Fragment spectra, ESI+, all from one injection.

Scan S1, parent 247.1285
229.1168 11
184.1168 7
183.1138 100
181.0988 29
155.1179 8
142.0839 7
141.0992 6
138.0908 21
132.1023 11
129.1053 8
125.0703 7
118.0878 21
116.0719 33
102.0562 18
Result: Likely formula C10H18N2O5 ([M+H]+, ion C10H19N2O5+). Likely class: Carboxylic acids and derivatives. Eluted at 0.4 min.
Peak assignments: 102.0562 C4H8NO2+; 125.0703 C6H9N2O+; 132.1023 C6H14NO2+; 138.0908 C8H12NO+; 155.1179 C8H15N2O+; 183.1138 C9H15N2O2+; 229.1168 C10H17N2O4+

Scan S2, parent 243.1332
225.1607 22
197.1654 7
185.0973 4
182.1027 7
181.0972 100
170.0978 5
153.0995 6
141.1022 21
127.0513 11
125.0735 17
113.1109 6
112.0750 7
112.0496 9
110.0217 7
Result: Ranked ion formulas (unconfirmed): C11H19N2O4+ 0.77. If right, neutral C11H18N2O4, [M+H]+. Under C11H19N2O4+: peaks explained: 181.0972 C9H13N2O2+, 141.1022 C7H13N2O+, 127.0513 C5H7N2O2+, 112.0750 C6H10NO+. Eluted at 0.5 min.

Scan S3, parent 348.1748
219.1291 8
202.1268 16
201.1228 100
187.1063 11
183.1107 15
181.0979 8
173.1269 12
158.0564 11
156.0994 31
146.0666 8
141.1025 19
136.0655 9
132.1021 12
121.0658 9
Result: Unassigned. Eluted at 0.7 min.

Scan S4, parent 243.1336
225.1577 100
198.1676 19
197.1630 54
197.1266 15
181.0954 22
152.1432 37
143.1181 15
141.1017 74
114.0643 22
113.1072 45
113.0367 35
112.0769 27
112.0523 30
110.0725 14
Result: Small ions: 113.1072 C6H13N2+, 112.0769 C6H10NO+. Eluted at 0.7 min.

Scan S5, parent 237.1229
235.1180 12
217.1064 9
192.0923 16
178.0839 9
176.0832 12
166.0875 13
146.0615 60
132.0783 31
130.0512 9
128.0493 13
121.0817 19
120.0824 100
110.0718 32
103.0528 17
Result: Ion formula probably C12H17N2O3+. Eluted at 0.7 min.

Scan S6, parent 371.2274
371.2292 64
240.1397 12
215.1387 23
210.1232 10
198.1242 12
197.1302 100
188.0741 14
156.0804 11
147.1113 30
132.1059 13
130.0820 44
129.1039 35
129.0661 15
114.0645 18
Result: Likely formula C17H30N4O5 ([M+H]+, ion C17H31N4O5+). A better scan would help confirm this. Eluted at 0.8 min.
Peak assignments: 114.0645 C4H8N3O+; 129.0661 C5H9N2O2+; 147.1113 C6H15N2O2+; 156.0804 C11H10N+; 197.1302 C15H17+; 198.1242 C9H16N3O2+; 210.1232 C10H16N3O2+; 215.1387 C10H19N2O3+; 240.1397 C16H18NO+; 371.2292 precursor
Ranked candidates for C17H30N4O5 [M+H]+: Pyroglutamylisoleucyllysine, CCC(C)C(NC(=O)C1CCC(=O)N1)C(=O)NC(CCCCN)C(=O)O 0.10; PyroGlu-Leu-Lys, CC(C)CC(NC(=O)C1CCC(=O)N1)C(=O)NC(CCCCN)C(=O)O 0.09; something else 0.81

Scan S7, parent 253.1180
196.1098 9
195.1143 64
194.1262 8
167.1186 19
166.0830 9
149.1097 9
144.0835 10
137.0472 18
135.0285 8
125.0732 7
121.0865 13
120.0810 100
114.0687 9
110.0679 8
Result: Ion formula probably C12H17N2O4+. Likely class: Carboxylic acids and derivatives. Eluted at 0.8 min.
Peak assignments: 120.0810 C8H10N+; 167.1186 C9H15N2O+; 195.1143 C10H15N2O2+

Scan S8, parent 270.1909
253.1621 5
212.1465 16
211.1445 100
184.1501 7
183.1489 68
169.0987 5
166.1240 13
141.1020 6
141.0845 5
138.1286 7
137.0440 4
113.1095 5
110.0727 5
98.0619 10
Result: Likely formula C12H23N5O2 ([M+H]+, ion C12H24N5O2+). Likely class: Carboxylic acids and derivatives. Eluted at 0.9 min.
Peak assignments: 137.0440 C5H5N4O+; 138.1286 C9H16N+; 141.1020 C7H13N2O+; 183.1489 C10H19N2O+; 211.1445 C11H19N2O2+
Ranked candidates for C12H23N5O2 [M+H]+: cyclo(L-Leu-Arg), CC(C)CC1NC(=O)C(CCCNC(=N)N)NC1=O 0.45; CCC(C)C1NC(=O)C(CCCNC(=N)N)NC1=O (in silico) 0.08; something else 0.47

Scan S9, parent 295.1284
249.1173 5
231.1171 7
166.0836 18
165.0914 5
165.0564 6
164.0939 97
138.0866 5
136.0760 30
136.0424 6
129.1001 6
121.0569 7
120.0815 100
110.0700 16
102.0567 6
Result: Ion formula probably C14H19N2O5+. Likely class: Carboxylic acids and derivatives. Eluted at 1.0 min.
Peak assignments: 120.0815 C8H10N+; 136.0760 C8H10NO+; 165.0914 C10H13O2+
Ranked candidates for C14H18N2O5 [M+H]+: CC(=O)NC(CO)C(=O)NC(Cc1ccccc1)C(=O)O 0.05; Glutamylphenylalanine, NC(CCC(=O)NC(Cc1ccccc1)C(=O)O)C(=O)O 0.05; something else 0.90

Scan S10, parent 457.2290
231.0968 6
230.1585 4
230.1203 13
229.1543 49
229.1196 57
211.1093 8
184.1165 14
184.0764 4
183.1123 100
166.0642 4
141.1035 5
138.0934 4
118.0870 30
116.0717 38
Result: Ion formula probably C20H33N4O8+. Eluted at 1.0 min.
Peak assignments: 116.0717 C5H10NO2+; 118.0870 C5H12NO2+; 183.1123 C9H15N2O2+; 184.0764 C12H10NO+; 229.1543 C11H21N2O3+; 231.0968 C9H15N2O5+

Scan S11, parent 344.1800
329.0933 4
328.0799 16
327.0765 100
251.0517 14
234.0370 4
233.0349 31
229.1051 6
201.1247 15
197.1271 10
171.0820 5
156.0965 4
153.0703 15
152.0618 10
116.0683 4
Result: Ion formula probably C15H26N3O6+. The call may need more than this one scan. Some main peaks are unassigned, so the spectrum may be mixed. Eluted at 2.0 min.

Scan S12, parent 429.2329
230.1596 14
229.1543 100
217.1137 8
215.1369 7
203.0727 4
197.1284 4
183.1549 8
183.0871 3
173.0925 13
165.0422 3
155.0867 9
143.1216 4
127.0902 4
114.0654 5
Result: Likely formula C19H32N4O7 ([M+H]+, ion C19H33N4O7+). Likely class: Polypeptides. A better scan would help confirm this. Eluted at 2.1 min.
Peak assignments: 114.0654 C4H8N3O+; 155.0867 C12H11+; 173.0925 C7H13N2O3+; 197.1284 C10H17N2O2+; 215.1369 C10H19N2O3+; 229.1543 C11H21N2O3+
Ranked candidates for C19H32N4O7 [M+H]+: CC(C)C(N)C(=O)NC(CC(=O)O)C(=O)N1CCCC1C(=O)NC(C(=O)O)C(C)C (in silico) 0.15; something else 0.85

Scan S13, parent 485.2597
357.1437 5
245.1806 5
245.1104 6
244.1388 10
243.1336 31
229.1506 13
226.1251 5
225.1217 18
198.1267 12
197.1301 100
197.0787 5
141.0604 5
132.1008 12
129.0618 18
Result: Composition C22H37N4O8+; not identified further. A better scan would help confirm this. Eluted at 2.2 min.
Peak assignments: 132.1008 C6H14NO2+; 197.1301 C15H17+; 198.1267 C14H16N+; 225.1217 C11H17N2O3+; 243.1336 C11H19N2O4+; 357.1437 C19H21N2O5+
Ranked candidates for C11H18N2O4 [2M+H]+: Pyroglutamylleucine, CC(C)CC(NC(=O)C1CCC(=O)N1)C(=O)O 0.30; PyroglutamylIsoleucine, CCC(C)C(NC(=O)C1CCC(=O)N1)C(=O)O 0.06; CC(C)CC1NC(=O)C(CCC(=O)O)NC1=O 0.03; something else 0.61

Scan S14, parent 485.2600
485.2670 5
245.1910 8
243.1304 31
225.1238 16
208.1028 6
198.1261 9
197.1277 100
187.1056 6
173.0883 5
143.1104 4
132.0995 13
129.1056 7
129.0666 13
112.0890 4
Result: Composition C22H37N4O8+; not identified further. A better scan would help confirm this. Eluted at 2.2 min.
Peak assignments: 129.0666 C5H9N2O2+; 187.1056 C8H15N2O3+; 197.1277 C10H17N2O2+; 198.1261 C14H16N+; 225.1238 C11H17N2O3+; 243.1304 C6H19N4O6+; 245.1910 C17H25O+
Ranked candidates for C11H18N2O4 [2M+H]+: Pyroglutamylleucine, CC(C)CC(NC(=O)C1CCC(=O)N1)C(=O)O 0.30; PyroglutamylIsoleucine, CCC(C)C(NC(=O)C1CCC(=O)N1)C(=O)O 0.06; CC(C)CC1NC(=O)C(CCC(=O)O)NC1=O 0.03; something else 0.61

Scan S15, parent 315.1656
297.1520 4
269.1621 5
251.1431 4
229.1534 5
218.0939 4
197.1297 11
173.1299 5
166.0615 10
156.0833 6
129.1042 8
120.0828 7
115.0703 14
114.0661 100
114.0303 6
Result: Ion formula probably C16H24N2NaO3+. This ion alone may not settle the call. Eluted at 2.3 min.
Peak assignments: 114.0303 C6H5NNa+; 166.0615 C10H9NNa+; 269.1621 C15H22N2NaO+

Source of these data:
Source given for the study: animalia
Acquired on: maXis
Preparation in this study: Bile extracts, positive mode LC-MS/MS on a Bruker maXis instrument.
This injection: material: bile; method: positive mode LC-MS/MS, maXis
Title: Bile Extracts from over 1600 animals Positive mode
Keywords: Bile Acids, Animals, Bile Salts
Accession: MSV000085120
